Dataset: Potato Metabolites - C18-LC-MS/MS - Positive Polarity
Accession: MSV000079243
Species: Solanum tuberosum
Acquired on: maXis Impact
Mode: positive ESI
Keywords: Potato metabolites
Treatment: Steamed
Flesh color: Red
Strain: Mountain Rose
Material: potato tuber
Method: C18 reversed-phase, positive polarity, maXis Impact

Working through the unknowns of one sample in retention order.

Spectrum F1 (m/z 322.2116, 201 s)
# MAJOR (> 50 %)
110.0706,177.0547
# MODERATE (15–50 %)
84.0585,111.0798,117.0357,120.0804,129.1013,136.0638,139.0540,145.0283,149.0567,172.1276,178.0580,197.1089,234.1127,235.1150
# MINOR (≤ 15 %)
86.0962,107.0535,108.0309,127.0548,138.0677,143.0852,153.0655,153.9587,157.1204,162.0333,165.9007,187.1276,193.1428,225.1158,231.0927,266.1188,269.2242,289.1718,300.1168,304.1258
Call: By mass alone: 143.0852 C11H11+, 110.0706 C5H8N3+, 86.0962 C5H12N+. Commonly read as 110.0706 (histidine immonium), though other structures fit. Candidate ion formulas, none certain: C17H28N3O3+, score 0.23.

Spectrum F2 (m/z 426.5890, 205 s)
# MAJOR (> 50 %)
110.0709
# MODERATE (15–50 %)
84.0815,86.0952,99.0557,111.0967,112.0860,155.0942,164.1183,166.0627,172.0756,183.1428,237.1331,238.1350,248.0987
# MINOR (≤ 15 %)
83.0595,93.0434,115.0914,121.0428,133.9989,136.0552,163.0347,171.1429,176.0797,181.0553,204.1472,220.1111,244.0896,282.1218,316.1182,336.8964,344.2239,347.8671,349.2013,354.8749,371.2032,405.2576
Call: By mass alone: 112.0860 C5H10N3+, 110.0709 C5H8N3+, 99.0557 C4H7N2O+, 84.0815 C5H10N+, 83.0595 C4H7N2+. Commonly read as 110.0709 (histidine immonium), 84.0815 (lysine or pipecolate immonium), though other structures fit.

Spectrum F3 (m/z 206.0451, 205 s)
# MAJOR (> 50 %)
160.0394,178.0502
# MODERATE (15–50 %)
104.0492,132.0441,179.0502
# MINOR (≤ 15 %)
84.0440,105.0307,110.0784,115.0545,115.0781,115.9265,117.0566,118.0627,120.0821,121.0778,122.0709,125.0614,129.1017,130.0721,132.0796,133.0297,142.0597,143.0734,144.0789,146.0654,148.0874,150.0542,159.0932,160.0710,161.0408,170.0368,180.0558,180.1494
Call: Ion C10H8NO4+, likely [M+H]+ of C10H7NO4; structure open. Confidence 0.78.
Peaks: m/z 178.0502 C9H8NO3+ loss of CO | m/z 160.0394 C9H6NO2+ loss of CH2O2 | m/z 150.0542 C8H8NO2+ loss of C2O2 | m/z 132.0441 C8H6NO+ loss of C2H2O3 | m/z 117.0566 C8H7N+• | m/z 115.0545 C9H7+ loss of CHNO4 | m/z 104.0492 C7H6N+
Chance of each structure for C10H7NO4 [M+H]+: 0.11 xanthurenic acid, O=C(O)c1cc(O)c2cccc(O)c2n1 | 0.03 6-hydroxykynurenic acid, O=C(O)c1cc(=O)c2cc(O)ccc2[nH]1 | 0.86 something else

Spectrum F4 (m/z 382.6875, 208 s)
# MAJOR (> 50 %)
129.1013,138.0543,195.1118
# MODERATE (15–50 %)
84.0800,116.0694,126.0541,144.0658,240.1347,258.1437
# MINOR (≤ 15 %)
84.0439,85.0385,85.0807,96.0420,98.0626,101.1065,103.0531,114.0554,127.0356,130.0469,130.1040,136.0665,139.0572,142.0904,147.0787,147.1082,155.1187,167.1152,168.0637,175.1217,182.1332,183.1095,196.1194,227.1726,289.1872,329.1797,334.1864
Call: By mass alone: 144.0658 C6H10NO3+, 114.0554 C5H8NO2+, 101.1065 C5H13N2+, 84.0800 C5H10N+, 84.0439 C4H6NO+. Commonly read as 84.0800 (lysine or pipecolate immonium), though other structures fit.

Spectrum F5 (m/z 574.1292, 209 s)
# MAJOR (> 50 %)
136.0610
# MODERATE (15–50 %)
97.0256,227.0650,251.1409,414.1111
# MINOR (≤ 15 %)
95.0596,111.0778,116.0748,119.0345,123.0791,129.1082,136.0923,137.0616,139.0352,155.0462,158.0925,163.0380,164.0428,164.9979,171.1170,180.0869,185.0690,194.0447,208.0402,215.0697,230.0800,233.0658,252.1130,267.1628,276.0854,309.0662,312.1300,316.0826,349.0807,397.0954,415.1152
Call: Ion C19H25N7O12P+, likely [M+H]+ of C19H24N7O12P; structure open. Confidence 0.79.
Peaks: m/z 171.1170 C13H15+ | m/z 158.0925 C6H12N3O2+ | m/z 155.0462 C4H12O4P+ | m/z 95.0596 C5H7N2+
Chance of each structure for C19H24N7O12P [M+H]+: 0.15 Nc1ncnc2c1ncn2C1OC(CO)C(OP(=O)(O)OCC2OC(n3ccc(=O)[nH]c3=O)C(O)C2O)C1O | 0.13 Nc1ncnc2c1ncn2C1OC(COP(=O)(O)OCC2OC(n3ccc(=O)[nH]c3=O)C(O)C2O)C(O)C1O | 0.10 Uridylyladenosine, Nc1ncnc2c1ncn2C1OC(COP(=O)(O)OC2C(CO)OC(n3ccc(=O)[nH]c3=O)C2O)C(O)C1O | 0.06 Nc1ncnc2c1ncn2C1OC(COP(=O)(O)OC2C(O)C(CO)OC2n2ccc(O)nc2=O)C(O)C1O | 0.05 Nc1ncnc2c1ncn2C1OC(COCC2OC(n3ccc(=O)[nH]c3=O)C(O)C2O)C(O)C1OP(=O)(O)O | 0.51 something else

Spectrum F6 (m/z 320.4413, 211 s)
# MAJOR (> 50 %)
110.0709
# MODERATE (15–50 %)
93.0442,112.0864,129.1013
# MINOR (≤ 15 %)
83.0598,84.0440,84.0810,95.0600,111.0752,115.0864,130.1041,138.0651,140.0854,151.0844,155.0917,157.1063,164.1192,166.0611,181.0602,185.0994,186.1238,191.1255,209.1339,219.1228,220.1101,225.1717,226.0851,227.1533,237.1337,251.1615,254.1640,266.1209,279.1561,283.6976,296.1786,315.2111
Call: By mass alone: 115.0864 C5H11N2O+, 112.0864 C5H10N3+, 110.0709 C5H8N3+, 95.0600 C5H7N2+, 93.0442 C5H5N2+, 84.0810 C5H10N+, 84.0440 C4H6NO+, 83.0598 C4H7N2+. Commonly read as 110.0709 (histidine immonium), though other structures fit.

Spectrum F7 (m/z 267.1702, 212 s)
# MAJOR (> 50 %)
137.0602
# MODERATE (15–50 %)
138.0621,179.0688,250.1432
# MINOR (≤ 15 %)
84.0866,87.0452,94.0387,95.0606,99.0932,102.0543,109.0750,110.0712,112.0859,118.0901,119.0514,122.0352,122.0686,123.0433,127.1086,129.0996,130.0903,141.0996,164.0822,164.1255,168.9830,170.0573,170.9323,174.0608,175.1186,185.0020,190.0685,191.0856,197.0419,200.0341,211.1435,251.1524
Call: Ion C14H23N2O3+, likely [M+H]+ of C14H22N2O3; structure open. Likely class: Phenols. Confidence 0.81.
Peaks: m/z 250.1432 C14H20NO3+ loss of NH3 | m/z 211.1435 C11H19N2O2+ loss of C3H4O | m/z 137.0602 C8H9O2+ | m/z 123.0433 C7H7O2+ | m/z 109.0750 C6H9N2+ | m/z 102.0543 C4H8NO2+ | m/z 95.0606 C5H7N2+
Chance of each structure for C14H22N2O3 [M+H]+: 0.12 COc1cc(CCC(=O)NCCCCN)ccc1O | 0.88 something else

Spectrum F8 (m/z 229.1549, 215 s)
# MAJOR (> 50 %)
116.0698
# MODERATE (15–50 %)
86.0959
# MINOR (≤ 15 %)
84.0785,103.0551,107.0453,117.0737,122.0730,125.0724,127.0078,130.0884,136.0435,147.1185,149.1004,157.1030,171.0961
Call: Ion C11H21N2O3+, likely [M+H]+ of C11H20N2O3; structure open. This scan alone may not settle the call. Confidence 0.76.
Peaks: m/z 116.0698 C5H10NO2+ | m/z 107.0453 C2H7N2O3+ | m/z 86.0959 C5H12N+

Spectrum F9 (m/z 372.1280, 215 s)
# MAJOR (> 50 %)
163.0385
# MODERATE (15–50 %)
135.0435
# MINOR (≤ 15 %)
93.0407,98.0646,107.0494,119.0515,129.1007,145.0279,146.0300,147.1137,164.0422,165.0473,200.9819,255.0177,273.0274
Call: Ion formula C16H22NO9+; adduct and structure open. This scan alone may not settle the call. Confidence 0.95.
Peaks: m/z 163.0385 C9H7O3+ | m/z 145.0279 C9H5O2+ | m/z 135.0435 C8H7O2+ | m/z 107.0494 C7H7O+

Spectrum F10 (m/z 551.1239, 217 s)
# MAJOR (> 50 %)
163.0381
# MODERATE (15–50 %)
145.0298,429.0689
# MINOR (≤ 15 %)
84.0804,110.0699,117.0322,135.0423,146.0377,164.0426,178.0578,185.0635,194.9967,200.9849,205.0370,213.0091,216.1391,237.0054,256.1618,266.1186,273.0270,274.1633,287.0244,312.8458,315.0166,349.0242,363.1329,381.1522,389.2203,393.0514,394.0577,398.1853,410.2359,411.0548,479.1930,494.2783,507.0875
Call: By mass alone: 84.0804 C5H10N+.

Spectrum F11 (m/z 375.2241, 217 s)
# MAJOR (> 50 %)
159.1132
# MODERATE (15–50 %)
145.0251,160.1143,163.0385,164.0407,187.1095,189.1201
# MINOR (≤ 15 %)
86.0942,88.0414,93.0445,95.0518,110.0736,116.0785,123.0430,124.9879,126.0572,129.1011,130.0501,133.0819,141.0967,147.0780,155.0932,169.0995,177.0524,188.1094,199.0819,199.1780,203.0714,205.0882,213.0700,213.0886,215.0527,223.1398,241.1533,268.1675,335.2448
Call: By mass alone: 130.0501 C5H8NO3+, 93.0445 C5H5N2+.

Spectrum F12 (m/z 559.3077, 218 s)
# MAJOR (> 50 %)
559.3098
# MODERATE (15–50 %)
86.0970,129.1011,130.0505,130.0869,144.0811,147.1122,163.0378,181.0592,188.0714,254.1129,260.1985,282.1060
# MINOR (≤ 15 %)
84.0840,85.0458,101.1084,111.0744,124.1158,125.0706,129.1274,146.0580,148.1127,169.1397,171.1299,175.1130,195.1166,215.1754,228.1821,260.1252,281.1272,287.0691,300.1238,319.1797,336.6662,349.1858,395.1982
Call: By mass alone: 147.1122 C6H15N2O2+, 144.0811 C10H10N+, 130.0869 C6H12NO2+, 130.0505 C5H8NO3+, 129.1274 C8H17O+, 86.0970 C5H12N+. Commonly read as 86.0970 (leucine or isoleucine immonium), though other structures fit.

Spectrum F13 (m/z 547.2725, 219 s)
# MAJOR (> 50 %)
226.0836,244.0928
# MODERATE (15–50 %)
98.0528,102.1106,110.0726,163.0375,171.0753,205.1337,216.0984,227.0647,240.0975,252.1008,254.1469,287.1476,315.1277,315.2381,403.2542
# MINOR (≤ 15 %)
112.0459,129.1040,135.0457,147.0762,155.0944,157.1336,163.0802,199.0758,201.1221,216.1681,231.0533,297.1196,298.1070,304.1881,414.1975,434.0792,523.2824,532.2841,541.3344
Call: By mass alone: 157.1336 C8H17N2O+, 147.0762 C5H11N2O3+.

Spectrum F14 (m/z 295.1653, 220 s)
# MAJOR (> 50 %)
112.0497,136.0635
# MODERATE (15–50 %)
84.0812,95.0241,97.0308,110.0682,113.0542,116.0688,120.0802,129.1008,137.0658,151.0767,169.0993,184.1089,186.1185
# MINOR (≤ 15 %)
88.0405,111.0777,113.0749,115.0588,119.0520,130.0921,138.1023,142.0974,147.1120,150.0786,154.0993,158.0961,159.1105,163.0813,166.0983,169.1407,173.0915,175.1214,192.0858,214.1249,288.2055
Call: By mass alone: 173.0915 C7H13N2O3+, 158.0961 C11H12N+, 147.1120 C6H15N2O2+, 95.0241 C4H3N2O+, 84.0812 C5H10N+. Commonly read as 84.0812 (lysine or pipecolate immonium), though other structures fit.

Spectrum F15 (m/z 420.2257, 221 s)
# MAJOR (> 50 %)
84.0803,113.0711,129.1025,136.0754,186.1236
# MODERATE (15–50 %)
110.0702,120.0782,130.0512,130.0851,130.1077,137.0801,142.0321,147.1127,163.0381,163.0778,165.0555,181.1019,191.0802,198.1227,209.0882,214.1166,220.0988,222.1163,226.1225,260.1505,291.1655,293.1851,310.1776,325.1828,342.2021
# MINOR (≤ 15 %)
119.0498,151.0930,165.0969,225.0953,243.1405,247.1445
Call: By mass alone: 147.1127 C6H15N2O2+, 113.0711 C5H9N2O+, 84.0803 C5H10N+. Commonly read as 84.0803 (lysine or pipecolate immonium), though other structures fit.
